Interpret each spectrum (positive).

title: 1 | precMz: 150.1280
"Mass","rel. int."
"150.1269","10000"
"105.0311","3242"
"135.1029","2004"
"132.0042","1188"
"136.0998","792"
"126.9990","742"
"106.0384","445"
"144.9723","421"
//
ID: Ion formula probably C10H16N+. RT 2.0 min.

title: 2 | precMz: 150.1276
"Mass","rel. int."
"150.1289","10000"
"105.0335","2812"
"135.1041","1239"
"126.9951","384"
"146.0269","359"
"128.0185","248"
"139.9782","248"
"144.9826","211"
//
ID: Ion formula probably C10H16N+. This scan alone may not settle the call. RT 2.0 min.

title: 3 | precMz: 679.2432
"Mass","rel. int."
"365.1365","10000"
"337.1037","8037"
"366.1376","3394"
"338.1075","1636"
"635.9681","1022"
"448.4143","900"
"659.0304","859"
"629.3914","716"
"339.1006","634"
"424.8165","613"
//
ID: Ion formula probably C35H35N8O5S+. This scan alone may not settle the call. RT 2.1 min.
Candidates for C35H34N8O5S [M+H]+, with the chance of each: [C-]#[N+]C(=Cc1cc2c(s1)-c1ccc(N(C)CCOC(=O)NCc3ccc(COc4nc(N)nc5nc[nH]c45)cc3)cc1C2(C)C)C(=O)OC, p=0.19; COC(=O)C(C#N)=Cc1cc2c(s1)-c1ccc(N(C)CCOC(=O)NCc3ccc(COc4nc(N)nc5nc[nH]c45)cc3)cc1C2(C)C, p=0.10; not listed, p=0.71

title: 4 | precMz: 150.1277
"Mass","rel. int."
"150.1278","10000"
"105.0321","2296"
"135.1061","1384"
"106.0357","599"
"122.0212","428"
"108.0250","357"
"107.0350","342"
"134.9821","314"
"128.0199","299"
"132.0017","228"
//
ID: Ion formula probably C10H16N+. This scan alone may not settle the call. RT 2.1 min.

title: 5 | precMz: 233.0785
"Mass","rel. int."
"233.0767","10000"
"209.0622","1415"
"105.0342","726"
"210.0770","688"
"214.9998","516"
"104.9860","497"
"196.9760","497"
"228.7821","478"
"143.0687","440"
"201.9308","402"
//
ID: Composition C11H14NaO4+; not identified further. Another ion of the same compound would help confirm this. RT 2.5 min.

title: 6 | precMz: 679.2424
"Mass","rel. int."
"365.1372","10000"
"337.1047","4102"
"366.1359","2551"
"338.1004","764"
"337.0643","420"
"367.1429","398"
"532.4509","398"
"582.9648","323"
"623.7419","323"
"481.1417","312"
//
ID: Formula candidates: C23H44N4O17P+, score 0.22. RT 2.5 min.

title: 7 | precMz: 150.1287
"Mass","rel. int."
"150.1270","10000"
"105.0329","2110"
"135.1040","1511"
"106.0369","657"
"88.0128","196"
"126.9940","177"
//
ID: Ion formula probably C10H16N+. RT 2.6 min.

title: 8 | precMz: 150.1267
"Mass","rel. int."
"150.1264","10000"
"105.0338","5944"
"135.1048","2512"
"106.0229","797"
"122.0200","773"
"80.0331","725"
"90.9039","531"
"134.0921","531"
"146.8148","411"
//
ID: Ion formula probably C10H16N+. This scan alone may not settle the call. RT 2.7 min.

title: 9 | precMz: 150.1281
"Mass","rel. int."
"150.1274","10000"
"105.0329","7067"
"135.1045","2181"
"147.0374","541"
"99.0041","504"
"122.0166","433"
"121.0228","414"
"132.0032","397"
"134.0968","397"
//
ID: Ion formula probably C10H16N+. RT 2.7 min.

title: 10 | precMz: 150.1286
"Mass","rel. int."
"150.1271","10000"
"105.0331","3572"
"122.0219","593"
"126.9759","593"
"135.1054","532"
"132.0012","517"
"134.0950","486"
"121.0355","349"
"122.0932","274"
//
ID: Ion formula probably C10H16N+. RT 2.8 min.

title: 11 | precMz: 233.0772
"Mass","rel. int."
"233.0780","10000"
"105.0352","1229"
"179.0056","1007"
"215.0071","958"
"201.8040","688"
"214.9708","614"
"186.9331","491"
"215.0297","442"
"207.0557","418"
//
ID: Ion formula probably C11H14NaO4+. Another ion of the same compound would help confirm this. RT 2.9 min.

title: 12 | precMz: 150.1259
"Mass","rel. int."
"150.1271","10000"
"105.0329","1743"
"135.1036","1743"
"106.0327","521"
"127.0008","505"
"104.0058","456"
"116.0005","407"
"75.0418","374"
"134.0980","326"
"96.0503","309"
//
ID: Ion formula probably C10H16N+. RT 2.9 min.

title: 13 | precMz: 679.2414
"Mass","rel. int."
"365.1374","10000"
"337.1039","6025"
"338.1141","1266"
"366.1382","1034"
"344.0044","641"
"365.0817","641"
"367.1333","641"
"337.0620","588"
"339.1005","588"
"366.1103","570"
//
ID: Ion formula probably C35H35N8O5S+. This scan alone may not settle the call. RT 3.0 min.
Candidates for C35H34N8O5S [M+H]+, with the chance of each: [C-]#[N+]C(=Cc1cc2c(s1)-c1ccc(N(C)CCOC(=O)NCc3ccc(COc4nc(N)nc5nc[nH]c45)cc3)cc1C2(C)C)C(=O)OC, p=0.13; COC(=O)C(C#N)=Cc1cc2c(s1)-c1ccc(N(C)CCOC(=O)NCc3ccc(COc4nc(N)nc5nc[nH]c45)cc3)cc1C2(C)C, p=0.07; not listed, p=0.80

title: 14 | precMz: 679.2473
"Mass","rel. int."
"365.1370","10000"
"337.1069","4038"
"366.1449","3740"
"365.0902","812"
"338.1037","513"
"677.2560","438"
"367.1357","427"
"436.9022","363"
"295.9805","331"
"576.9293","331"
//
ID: Ion formula probably C35H35N8O5S+. This scan alone may not settle the call. RT 3.0 min.
Fragment ions: 367.1357: C22H23O3S+
Candidates for C35H34N8O5S [M+H]+, with the chance of each: [C-]#[N+]C(=Cc1cc2c(s1)-c1ccc(N(C)CCOC(=O)NCc3ccc(COc4nc(N)nc5nc[nH]c45)cc3)cc1C2(C)C)C(=O)OC, p=0.13; COC(=O)C(C#N)=Cc1cc2c(s1)-c1ccc(N(C)CCOC(=O)NCc3ccc(COc4nc(N)nc5nc[nH]c45)cc3)cc1C2(C)C, p=0.07; not listed, p=0.80

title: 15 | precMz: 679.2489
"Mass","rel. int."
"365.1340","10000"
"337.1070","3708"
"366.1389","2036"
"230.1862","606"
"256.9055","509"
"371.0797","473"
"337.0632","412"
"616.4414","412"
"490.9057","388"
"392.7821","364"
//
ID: Ion formula probably C35H35N8O5S+. This scan alone may not settle the call. RT 3.1 min.
Candidates for C35H34N8O5S [M+H]+, with the chance of each: [C-]#[N+]C(=Cc1cc2c(s1)-c1ccc(N(C)CCOC(=O)NCc3ccc(COc4nc(N)nc5nc[nH]c45)cc3)cc1C2(C)C)C(=O)OC, p=0.11; COC(=O)C(C#N)=Cc1cc2c(s1)-c1ccc(N(C)CCOC(=O)NCc3ccc(COc4nc(N)nc5nc[nH]c45)cc3)cc1C2(C)C, p=0.06; not listed, p=0.83

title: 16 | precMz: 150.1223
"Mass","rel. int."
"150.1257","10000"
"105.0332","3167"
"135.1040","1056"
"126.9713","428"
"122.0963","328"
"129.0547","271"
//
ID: No confident match or formula. RT 3.1 min.

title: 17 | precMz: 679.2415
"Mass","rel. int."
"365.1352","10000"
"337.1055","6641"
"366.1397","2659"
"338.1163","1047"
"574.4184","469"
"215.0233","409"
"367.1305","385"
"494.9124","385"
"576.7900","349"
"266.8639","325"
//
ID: Ion formula probably C35H35N8O5S+. This scan alone may not settle the call. RT 3.1 min.
Candidates for C35H34N8O5S [M+H]+, with the chance of each: [C-]#[N+]C(=Cc1cc2c(s1)-c1ccc(N(C)CCOC(=O)NCc3ccc(COc4nc(N)nc5nc[nH]c45)cc3)cc1C2(C)C)C(=O)OC, p=0.13; COC(=O)C(C#N)=Cc1cc2c(s1)-c1ccc(N(C)CCOC(=O)NCc3ccc(COc4nc(N)nc5nc[nH]c45)cc3)cc1C2(C)C, p=0.07; not listed, p=0.80

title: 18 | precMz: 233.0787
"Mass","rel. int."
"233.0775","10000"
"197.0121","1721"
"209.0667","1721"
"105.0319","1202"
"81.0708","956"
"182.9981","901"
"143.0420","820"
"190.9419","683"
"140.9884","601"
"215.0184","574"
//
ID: Composition C11H14NaO4+; not identified further. Another ion of the same compound would help confirm this. RT 3.1 min.

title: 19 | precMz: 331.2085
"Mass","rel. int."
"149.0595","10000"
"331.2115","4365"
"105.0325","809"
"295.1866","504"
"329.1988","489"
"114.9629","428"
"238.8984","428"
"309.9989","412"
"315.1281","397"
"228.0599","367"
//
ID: Formula candidates: C15H32NaO6+, score 0.09. RT 3.1 min.

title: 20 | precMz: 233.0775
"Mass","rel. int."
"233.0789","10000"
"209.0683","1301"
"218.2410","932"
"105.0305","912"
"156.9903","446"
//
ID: Composition C11H14NaO4+; not identified further. Another ion of the same compound would help confirm this. RT 3.1 min.

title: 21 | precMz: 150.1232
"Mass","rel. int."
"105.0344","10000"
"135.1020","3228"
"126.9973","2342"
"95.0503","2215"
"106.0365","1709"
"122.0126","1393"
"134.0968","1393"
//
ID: No annotation. RT 3.2 min.

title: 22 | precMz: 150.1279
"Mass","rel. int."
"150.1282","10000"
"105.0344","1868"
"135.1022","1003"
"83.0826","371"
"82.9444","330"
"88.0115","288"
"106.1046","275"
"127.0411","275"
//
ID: Ion formula probably C10H16N+. RT 3.2 min.

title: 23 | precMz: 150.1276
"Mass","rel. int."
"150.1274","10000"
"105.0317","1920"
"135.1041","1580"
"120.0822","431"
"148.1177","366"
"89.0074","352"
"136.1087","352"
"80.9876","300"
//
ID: Composition C10H16N+; not identified further. This scan alone may not settle the call. RT 3.2 min.

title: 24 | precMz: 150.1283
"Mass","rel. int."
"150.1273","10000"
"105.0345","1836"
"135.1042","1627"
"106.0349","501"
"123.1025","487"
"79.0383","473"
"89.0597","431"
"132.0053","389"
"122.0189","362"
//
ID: Ion formula probably C10H16N+. RT 3.3 min.

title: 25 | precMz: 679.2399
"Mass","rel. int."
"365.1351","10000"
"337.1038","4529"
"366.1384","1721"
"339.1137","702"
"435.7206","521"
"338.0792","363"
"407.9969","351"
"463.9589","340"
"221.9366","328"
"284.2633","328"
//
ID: Ion formula probably C35H35N8O5S+. This scan alone may not settle the call. RT 3.4 min.
Candidates for C35H34N8O5S [M+H]+, with the chance of each: [C-]#[N+]C(=Cc1cc2c(s1)-c1ccc(N(C)CCOC(=O)NCc3ccc(COc4nc(N)nc5nc[nH]c45)cc3)cc1C2(C)C)C(=O)OC, p=0.19; COC(=O)C(C#N)=Cc1cc2c(s1)-c1ccc(N(C)CCOC(=O)NCc3ccc(COc4nc(N)nc5nc[nH]c45)cc3)cc1C2(C)C, p=0.08; not listed, p=0.73

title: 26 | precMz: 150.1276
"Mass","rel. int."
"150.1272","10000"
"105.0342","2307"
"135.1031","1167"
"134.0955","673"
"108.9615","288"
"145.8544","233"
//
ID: Composition C10H16N+; not identified further. RT 3.4 min.

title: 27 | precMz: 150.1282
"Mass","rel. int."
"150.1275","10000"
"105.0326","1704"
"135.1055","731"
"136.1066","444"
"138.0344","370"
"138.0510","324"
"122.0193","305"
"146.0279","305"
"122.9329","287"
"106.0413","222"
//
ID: Ion formula probably C10H16N+. RT 3.6 min.

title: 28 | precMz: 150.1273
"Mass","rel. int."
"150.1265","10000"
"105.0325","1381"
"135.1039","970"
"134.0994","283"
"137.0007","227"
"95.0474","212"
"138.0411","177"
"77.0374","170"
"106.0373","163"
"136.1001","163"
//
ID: Ion formula probably C10H16N+. This scan alone may not settle the call. RT 3.6 min.

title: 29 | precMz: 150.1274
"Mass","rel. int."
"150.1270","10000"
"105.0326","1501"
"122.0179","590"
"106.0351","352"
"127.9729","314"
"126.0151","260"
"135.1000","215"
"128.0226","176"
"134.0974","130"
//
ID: Ion formula probably C10H16N+. This scan alone may not settle the call. RT 3.6 min.

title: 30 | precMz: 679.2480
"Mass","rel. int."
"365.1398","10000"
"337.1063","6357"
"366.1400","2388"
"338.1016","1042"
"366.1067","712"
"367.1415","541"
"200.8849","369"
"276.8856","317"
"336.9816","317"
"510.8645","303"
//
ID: Ion formula probably C35H35N8O5S+. This scan alone may not settle the call. RT 3.6 min.
Candidates for C35H34N8O5S [M+H]+, with the chance of each: [C-]#[N+]C(=Cc1cc2c(s1)-c1ccc(N(C)CCOC(=O)NCc3ccc(COc4nc(N)nc5nc[nH]c45)cc3)cc1C2(C)C)C(=O)OC, p=0.19; COC(=O)C(C#N)=Cc1cc2c(s1)-c1ccc(N(C)CCOC(=O)NCc3ccc(COc4nc(N)nc5nc[nH]c45)cc3)cc1C2(C)C, p=0.11; not listed, p=0.70

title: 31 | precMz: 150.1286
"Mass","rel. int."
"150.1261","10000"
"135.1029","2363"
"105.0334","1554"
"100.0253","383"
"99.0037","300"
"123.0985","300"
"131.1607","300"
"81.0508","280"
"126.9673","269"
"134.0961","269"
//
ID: Ion formula probably C10H16N+. This scan alone may not settle the call. RT 3.7 min.

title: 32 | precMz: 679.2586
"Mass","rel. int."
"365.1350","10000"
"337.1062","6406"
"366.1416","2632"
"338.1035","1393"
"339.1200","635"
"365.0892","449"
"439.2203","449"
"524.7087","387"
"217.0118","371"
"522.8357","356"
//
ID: Formula candidates: C27H44N4O14P+, score 0.09. RT 4.1 min.

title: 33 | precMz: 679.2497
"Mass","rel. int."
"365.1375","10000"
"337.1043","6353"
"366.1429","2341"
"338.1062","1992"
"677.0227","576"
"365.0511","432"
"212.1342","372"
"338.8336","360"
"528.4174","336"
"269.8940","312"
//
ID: Formula candidates: C35H39N2O12+, score 0.10. RT 4.3 min.

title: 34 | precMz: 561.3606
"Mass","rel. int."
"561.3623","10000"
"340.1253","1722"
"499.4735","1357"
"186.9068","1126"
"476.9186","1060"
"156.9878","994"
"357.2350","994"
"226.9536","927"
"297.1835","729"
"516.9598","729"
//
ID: Ion formula probably C25H49N6O8+. RT 4.7 min.

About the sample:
Acquired on: maXis
This injection: run type: blank
Title: Danone fermentation study
Keywords: fecal, fermentation, fermented foods
